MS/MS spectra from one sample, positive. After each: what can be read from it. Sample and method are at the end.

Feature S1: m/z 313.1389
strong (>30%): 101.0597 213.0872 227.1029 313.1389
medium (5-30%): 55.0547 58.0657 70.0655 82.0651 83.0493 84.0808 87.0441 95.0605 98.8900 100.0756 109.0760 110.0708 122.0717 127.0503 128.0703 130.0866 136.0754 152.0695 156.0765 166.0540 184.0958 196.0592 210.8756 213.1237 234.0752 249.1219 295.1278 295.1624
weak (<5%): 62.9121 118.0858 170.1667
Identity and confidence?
Best ion formula, uncertain: C14H21N2O6+. A better scan would help confirm this. (p = 0.74). RT = 0.5 min.
Ranked candidates for C14H20N2O6 [M+H]+: CC(C)(C)OC(=O)N1CCCC1C(=O)ON1C(=O)CCC1=O, p=0.10; none of these, p=0.90
Peaks: 313.1389 = precursor; 234.0752 = C12H12NO4+ (loss of C2H9NO2); 227.1029 = C10H15N2O4+ (loss of C4H6O2); 213.1237 = C10H17N2O3+; 213.0872 = C9H13N2O4+; 136.0754 = C8H10NO+; 130.0866 = C6H12NO2+; 128.0703 = C6H10NO2+; 127.0503 = C5H7N2O2+; 118.0858 = C5H12NO2+; 109.0760 = C6H9N2+; 101.0597 = C5H9O2+; 100.0756 = C5H10NO+; 95.0605 = C5H7N2+; 87.0441 = C4H7O2+; 84.0808 = C5H10N+; 83.0493 = C5H7O+; 82.0651 = C5H8N+; 70.0655 = C4H8N+; 58.0657 = C3H8N+; 55.0547 = C4H7+

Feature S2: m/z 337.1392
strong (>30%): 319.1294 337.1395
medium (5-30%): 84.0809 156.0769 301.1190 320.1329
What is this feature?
Best ion formula, uncertain: C16H21N2O6+. (p = 0.62). RT = 0.5 min.
Peaks: 337.1395 = precursor; 319.1294 = C16H19N2O5+ (loss of H2O); 301.1190 = C16H17N2O4+ (loss of 2 H2O); 84.0809 = C5H10N+

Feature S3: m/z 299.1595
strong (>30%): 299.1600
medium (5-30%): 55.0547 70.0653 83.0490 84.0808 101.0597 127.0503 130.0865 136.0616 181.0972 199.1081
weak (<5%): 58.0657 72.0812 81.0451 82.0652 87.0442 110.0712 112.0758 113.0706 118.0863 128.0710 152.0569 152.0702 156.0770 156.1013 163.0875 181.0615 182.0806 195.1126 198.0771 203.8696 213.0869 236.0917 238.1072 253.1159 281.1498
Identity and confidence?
Best ion formula, uncertain: C14H23N2O5+. A better scan would help confirm this. (p = 0.85). RT = 0.5 min.
Peaks: 299.1600 = precursor; 281.1498 = C14H21N2O4+ (loss of H2O); 238.1072 = C12H16NO4+ (loss of C2H7NO); 236.0917 = C12H14NO4+ (loss of C2H9NO); 213.0869 = C9H13N2O4+ (loss of C5H10O); 199.1081 = C9H15N2O3+; 198.0771 = C9H12NO4+; 195.1126 = C10H15N2O2+; 182.0806 = C9H12NO3+; 181.0972 = C9H13N2O2+; 181.0615 = C8H9N2O3+; 163.0875 = C9H11N2O+; 156.1013 = C8H14NO2+; 152.0702 = C8H10NO2+; 130.0865 = C6H12NO2+; 128.0710 = C6H10NO2+; 127.0503 = C5H7N2O2+; 118.0863 = C5H12NO2+; 113.0706 = C5H9N2O+; 112.0758 = C6H10NO+; 101.0597 = C5H9O2+; 87.0442 = C4H7O2+; 84.0808 = C5H10N+; 83.0490 = C5H7O+; 82.0652 = C5H8N+; 81.0451 = C4H5N2+; 72.0812 = C4H10N+; 70.0653 = C4H8N+; 58.0657 = C3H8N+; 55.0547 = C4H7+

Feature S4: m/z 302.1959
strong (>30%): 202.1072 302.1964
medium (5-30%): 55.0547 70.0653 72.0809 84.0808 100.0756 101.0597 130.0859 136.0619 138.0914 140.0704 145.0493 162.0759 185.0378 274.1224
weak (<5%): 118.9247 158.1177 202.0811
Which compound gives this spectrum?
Ion C15H28NO5+, likely [M+H]+ of C15H27NO5; structure open. (p = 0.71). RT = 0.5 min.
Peaks: 302.1964 = precursor; 202.1072 = C9H16NO4+; 162.0759 = C6H12NO4+; 158.1177 = C8H16NO2+; 145.0493 = C6H9O4+; 140.0704 = C7H10NO2+; 138.0914 = C8H12NO+; 130.0859 = C6H12NO2+; 101.0597 = C5H9O2+; 100.0756 = C5H10NO+; 84.0808 = C5H10N+; 72.0809 = C4H10N+; 70.0653 = C4H8N+; 55.0547 = C4H7+

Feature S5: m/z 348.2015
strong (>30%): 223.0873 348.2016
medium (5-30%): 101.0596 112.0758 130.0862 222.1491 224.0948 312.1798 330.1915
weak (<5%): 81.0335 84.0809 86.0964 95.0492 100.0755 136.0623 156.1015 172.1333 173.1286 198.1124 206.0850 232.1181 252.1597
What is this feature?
Best ion formula, uncertain: C16H30NO7+. The call may need more than this one scan. RT = 0.5 min

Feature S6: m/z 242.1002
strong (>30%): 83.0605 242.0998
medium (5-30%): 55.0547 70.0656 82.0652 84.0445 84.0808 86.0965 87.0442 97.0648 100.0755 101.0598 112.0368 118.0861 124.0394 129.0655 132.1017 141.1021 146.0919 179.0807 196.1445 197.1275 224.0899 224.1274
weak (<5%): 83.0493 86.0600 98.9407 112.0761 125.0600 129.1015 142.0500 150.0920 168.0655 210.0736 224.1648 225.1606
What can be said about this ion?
The ion is C9H17NNaO5+. (p = 0.94). RT = 0.5 min.
Peaks: 242.0998 = precursor; 224.0899 = C9H15NNaO4+ (loss of H2O); 210.0736 = C8H13NNaO4+ (loss of CH4O); 168.0655 = C8H10NO3+ (loss of CH7NaO2); 150.0920 = C9H12NO+ (loss of H5NaO4); 142.0500 = C6H8NO3+; 132.1017 = C6H14NO2+; 125.0600 = C7H9O2+; 124.0394 = C6H6NO2+; 118.0861 = C5H12NO2+; 112.0761 = C6H10NO+; 112.0368 = C3H7NNaO2+; 101.0598 = C5H9O2+; 100.0755 = C5H10NO+; 97.0648 = C6H9O+; 87.0442 = C4H7O2+; 86.0965 = C5H12N+; 86.0600 = C4H8NO+; 84.0808 = C5H10N+; 84.0445 = C4H6NO+; 83.0493 = C5H7O+; 82.0652 = C5H8N+; 70.0656 = C4H8N+; 55.0547 = C4H7+

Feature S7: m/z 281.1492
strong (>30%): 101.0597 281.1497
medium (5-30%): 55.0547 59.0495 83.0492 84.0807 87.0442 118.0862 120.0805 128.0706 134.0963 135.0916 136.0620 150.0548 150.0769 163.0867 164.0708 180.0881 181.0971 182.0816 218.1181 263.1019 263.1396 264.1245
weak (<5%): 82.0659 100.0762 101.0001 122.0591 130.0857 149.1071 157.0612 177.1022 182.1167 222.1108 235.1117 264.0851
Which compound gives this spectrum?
Best ion formula, uncertain: C14H21N2O4+. Another ion of the same compound would help confirm this. (p = 0.79). RT = 0.5 min.
Peaks: 281.1497 = precursor; 263.1396 = C14H19N2O3+ (loss of H2O); 218.1181 = C13H16NO2+ (loss of CH5NO2); 182.1167 = C10H16NO2+ (loss of C4H5NO2); 182.0816 = C9H12NO3+ (loss of C5H9NO); 181.0971 = C9H13N2O2+; 177.1022 = C10H13N2O+; 164.0708 = C9H10NO2+; 163.0867 = C9H11N2O+; 157.0612 = C6H9N2O3+; 150.0769 = C5H12NO4+; 150.0548 = C8H8NO2+; 149.1071 = C9H13N2+; 135.0916 = C8H11N2+; 134.0963 = C9H12N+; 130.0857 = C6H12NO2+; 128.0706 = C6H10NO2+; 122.0591 = C7H8NO+; 120.0805 = C8H10N+; 118.0862 = C5H12NO2+; 101.0597 = C5H9O2+; 100.0762 = C5H10NO+; 87.0442 = C4H7O2+; 84.0807 = C5H10N+; 83.0492 = C5H7O+; 82.0659 = C5H8N+; 59.0495 = C3H7O+; 55.0547 = C4H7+

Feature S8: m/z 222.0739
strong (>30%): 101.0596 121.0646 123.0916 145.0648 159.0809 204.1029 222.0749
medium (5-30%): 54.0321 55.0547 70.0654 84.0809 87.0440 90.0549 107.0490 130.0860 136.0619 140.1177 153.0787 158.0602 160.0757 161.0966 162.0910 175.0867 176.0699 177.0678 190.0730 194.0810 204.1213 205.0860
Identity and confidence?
Best ion formula, uncertain: C9H13NNaO4+. A better scan would help confirm this. RT = 0.5 min

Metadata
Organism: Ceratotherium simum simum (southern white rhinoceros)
Instrument: Q Exactive
Study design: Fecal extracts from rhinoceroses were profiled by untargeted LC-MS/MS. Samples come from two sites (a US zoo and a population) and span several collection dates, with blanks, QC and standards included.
Extract: methanol-water (1:1)
Material: feces
Health: healthy
Sex: female
Setting: zoo
Latitude and longitude as deposited: 32.88 N, 117.23 W
Method: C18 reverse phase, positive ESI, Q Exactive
Study: SD Zoo - Rhino fecal samples 2019
Repository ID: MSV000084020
